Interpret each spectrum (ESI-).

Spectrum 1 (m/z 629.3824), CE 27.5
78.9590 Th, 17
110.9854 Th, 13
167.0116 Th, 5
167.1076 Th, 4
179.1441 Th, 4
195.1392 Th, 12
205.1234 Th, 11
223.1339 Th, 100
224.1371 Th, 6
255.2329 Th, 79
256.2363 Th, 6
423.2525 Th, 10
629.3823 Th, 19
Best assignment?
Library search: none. Ranked ion formulas (unconfirmed): C33H58O9P- 0.84. Top candidate: [M-H]- of C33H59O9P. Under C33H58O9P-: peaks explained: 423.2525 C20H40O7P-, 255.2329 C16H31O2-, 223.1339 C13H19O3-, 205.1234 C13H17O2-, 195.1392 C12H19O2-, 167.0116 C4H8O5P-, 110.9854 CH4O4P-, 78.9590 O3P-.

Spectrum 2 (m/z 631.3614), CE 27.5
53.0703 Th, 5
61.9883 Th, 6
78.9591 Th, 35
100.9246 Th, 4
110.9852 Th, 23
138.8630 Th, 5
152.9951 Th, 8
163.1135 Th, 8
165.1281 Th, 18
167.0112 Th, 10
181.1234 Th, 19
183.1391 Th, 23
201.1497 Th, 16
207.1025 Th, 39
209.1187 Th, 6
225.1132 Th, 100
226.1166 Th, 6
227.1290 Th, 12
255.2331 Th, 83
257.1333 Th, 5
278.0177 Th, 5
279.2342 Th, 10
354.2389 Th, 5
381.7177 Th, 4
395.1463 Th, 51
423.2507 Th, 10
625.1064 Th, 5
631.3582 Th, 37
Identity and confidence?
A weak lead: PA 28:3, C31H55O8P, [M+HCOO]-.
Fragment ions: 631.3582 precursor; 279.2342 C18H31O2-; 257.1333 C20H17-; 255.2331 C16H31O2-; 227.1290 C12H19O4-; 225.1132 C12H17O4-; 209.1187 C12H17O3-; 207.1025 C12H15O3-; 201.1497 C11H21O3-; 183.1391 C11H19O2-; 181.1234 C11H17O2-; 167.0112 C4H8O5P-; 165.1281 C11H17O-; 163.1135 C11H15O-; 152.9951 C3H6O5P-; 110.9852 CH4O4P-; 78.9591 O3P-

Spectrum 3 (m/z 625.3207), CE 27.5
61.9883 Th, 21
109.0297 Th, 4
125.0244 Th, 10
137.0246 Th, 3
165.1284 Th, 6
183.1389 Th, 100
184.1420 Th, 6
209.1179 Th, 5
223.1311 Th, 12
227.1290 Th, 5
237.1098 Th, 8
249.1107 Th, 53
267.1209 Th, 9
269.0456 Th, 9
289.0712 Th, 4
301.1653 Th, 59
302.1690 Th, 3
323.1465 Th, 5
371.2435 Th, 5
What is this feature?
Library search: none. No confident formula. Fragments with one fitting formula: 165.1284 C11H17O-, 125.0244 C6H5O3-.

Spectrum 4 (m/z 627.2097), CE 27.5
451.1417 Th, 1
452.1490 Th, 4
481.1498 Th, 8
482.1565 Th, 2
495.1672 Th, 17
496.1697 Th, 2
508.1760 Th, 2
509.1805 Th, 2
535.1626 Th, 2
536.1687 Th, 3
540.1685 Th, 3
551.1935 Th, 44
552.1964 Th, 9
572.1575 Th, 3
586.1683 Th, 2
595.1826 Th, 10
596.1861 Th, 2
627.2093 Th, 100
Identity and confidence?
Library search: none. Ranked ion formulas (unconfirmed): C33H31N4O9- 0.11. Neutral losses: CH4O to 595.1826, C5H8O4 to 495.1672.

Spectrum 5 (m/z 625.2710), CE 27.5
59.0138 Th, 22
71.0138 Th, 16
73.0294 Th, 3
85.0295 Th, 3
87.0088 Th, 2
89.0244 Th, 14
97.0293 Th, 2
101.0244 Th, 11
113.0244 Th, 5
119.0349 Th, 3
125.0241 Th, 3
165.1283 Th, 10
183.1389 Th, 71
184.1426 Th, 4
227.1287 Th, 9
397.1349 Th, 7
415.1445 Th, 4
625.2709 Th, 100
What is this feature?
Tentative composition C27H45O16-.
Fragment ions: 625.2709 precursor; 397.1349 C15H25O12-; 227.1287 C12H19O4-; 183.1389 C11H19O2-; 165.1283 C11H17O-; 125.0241 C6H5O3-; 113.0244 C5H5O3-; 101.0244 C4H5O3-; 89.0244 C3H5O3-; 85.0295 C4H5O2-; 71.0138 C3H3O2-; 59.0138 C2H3O2-

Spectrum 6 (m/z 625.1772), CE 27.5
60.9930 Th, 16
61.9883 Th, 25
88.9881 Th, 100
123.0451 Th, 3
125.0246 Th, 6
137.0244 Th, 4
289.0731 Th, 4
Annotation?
Tentative composition C28H33O16-.
Fragment ions: 125.0246 C6H5O3-; 88.9881 C2HO4-; 60.9930 CHO3-

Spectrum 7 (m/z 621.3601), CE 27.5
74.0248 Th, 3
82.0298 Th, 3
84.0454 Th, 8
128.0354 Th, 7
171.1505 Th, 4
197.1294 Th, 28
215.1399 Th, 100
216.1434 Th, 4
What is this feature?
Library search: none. Ranked ion formulas (unconfirmed): C29H53N2O12- 0.67. Under C29H53N2O12-: assigned ions: 215.1399 C10H19N2O3-, 197.1294 C10H17N2O2-, 171.1505 C9H19N2O-, 128.0354 C5H6NO3-, 84.0454 C4H6NO-.

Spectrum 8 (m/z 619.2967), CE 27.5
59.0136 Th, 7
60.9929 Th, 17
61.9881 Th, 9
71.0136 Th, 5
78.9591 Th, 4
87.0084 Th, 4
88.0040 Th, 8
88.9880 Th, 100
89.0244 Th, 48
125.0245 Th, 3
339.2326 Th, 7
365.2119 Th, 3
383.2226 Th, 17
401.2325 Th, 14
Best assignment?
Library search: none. No confident formula. Fragments with one fitting formula: 89.0244 C3H5O3-, 59.0136 C2H3O2-.

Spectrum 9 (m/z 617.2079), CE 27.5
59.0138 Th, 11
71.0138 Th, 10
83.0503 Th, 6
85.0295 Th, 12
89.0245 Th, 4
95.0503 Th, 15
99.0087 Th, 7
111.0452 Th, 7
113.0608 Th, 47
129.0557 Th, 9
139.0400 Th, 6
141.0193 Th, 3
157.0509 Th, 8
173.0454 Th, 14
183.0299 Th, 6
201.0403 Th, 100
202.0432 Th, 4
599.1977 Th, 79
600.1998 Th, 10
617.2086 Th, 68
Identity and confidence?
Tentative composition C27H37O16-.
Fragment ions: 617.2086 precursor; 599.1977 C27H35O15- (H2O lost); 201.0403 C8H9O6-; 183.0299 C8H7O5-; 173.0454 C7H9O5-; 157.0509 C7H9O4-; 139.0400 C7H7O3-; 129.0557 C6H9O3-; 113.0608 C6H9O2-; 111.0452 C6H7O2-; 99.0087 C4H3O3-; 95.0503 C6H7O-; 89.0245 C3H5O3-; 85.0295 C4H5O2-; 83.0503 C5H7O-; 71.0138 C3H3O2-; 59.0138 C2H3O2-

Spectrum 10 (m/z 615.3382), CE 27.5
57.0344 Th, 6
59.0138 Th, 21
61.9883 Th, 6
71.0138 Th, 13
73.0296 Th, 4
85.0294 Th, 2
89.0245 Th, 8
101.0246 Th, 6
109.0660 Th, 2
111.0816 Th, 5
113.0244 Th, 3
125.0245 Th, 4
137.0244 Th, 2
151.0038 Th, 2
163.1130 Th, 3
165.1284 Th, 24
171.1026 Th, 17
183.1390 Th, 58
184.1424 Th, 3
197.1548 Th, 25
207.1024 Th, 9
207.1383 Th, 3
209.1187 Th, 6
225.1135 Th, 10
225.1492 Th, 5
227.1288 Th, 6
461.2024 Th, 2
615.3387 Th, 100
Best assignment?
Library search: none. Ranked ion formulas (unconfirmed): C31H51O12- 0.89. Under C31H51O12-: peaks explained: 227.1288 C12H19O4-, 225.1492 C13H21O3-, 225.1135 C12H17O4-, 209.1187 C12H17O3-, 207.1024 C12H15O3-, 197.1548 C12H21O2-, 183.1390 C11H19O2-, 171.1026 C9H15O3-, 165.1284 C11H17O-, 163.1130 C11H15O-, 137.0244 C7H5O3-, 125.0245 C6H5O3-, 113.0244 C5H5O3-, 111.0816 C7H11O-, 101.0246 C4H5O3-, 89.0245 C3H5O3-, 73.0296 C3H5O2-, 71.0138 C3H3O2-, 59.0138 C2H3O2-, 57.0344 C3H5O-.

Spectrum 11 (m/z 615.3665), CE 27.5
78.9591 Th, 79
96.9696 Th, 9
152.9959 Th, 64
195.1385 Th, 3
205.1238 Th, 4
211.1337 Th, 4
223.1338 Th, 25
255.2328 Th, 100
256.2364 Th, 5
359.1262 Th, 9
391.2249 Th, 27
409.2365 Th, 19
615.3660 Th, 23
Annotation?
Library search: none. Ranked ion formulas (unconfirmed): C32H56O9P- 0.85. Top candidate: [M-H]- of C32H57O9P. Under C32H56O9P-: main product ions: 409.2365 C19H38O7P-, 391.2249 C19H36O6P-, 359.1262 C16H24O7P-, 255.2328 C16H31O2-, 223.1338 C13H19O3-, 152.9959 C3H6O5P-, 96.9696 H2O4P-, 78.9591 O3P-.

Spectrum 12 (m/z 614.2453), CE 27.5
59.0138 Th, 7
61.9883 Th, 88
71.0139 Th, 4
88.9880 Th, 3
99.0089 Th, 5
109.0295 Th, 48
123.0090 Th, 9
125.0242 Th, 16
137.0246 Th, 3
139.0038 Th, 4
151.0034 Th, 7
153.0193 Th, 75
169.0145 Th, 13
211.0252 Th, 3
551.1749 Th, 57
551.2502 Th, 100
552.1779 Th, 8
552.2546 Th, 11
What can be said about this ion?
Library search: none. No confident formula. Fragments with one fitting formula: 125.0242 C6H5O3-, 109.0295 C6H5O2-, 99.0089 C4H3O3-, 59.0138 C2H3O2-.

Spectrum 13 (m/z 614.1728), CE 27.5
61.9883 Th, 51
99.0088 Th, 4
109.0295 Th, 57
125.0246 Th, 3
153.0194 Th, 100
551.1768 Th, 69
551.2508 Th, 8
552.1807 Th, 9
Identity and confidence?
Tentative composition C26H32NO16-.
Fragment ions: 153.0194 C7H5O4-; 109.0295 C6H5O2-

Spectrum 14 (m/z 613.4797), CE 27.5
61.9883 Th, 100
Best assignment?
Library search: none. Ranked ion formulas (unconfirmed): C34H65N2O7- 0.73.

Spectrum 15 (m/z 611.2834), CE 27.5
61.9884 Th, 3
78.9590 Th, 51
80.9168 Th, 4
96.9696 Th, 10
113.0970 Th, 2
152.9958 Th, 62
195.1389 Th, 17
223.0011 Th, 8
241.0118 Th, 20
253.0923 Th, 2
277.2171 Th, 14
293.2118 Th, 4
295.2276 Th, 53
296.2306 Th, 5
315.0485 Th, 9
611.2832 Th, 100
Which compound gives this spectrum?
Likely the lipid PI 18:1 (C27H49O13P, [M-H]-).
Fragment ions: 611.2832 precursor; 315.0485 C9H16O10P-; 295.2276 C18H31O3-; 293.2118 C18H29O3-; 277.2171 C18H29O2-; 241.0118 C6H10O8P-; 223.0011 C6H8O7P-; 195.1389 C12H19O2-; 152.9958 C3H6O5P-; 96.9696 H2O4P-; 78.9590 O3P-

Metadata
Species named by the depositors: Saraca dives
Instrument: Q Exactive
Dataset: Reference metabolome of Saraca dives, several tissues, redundant spectra removed
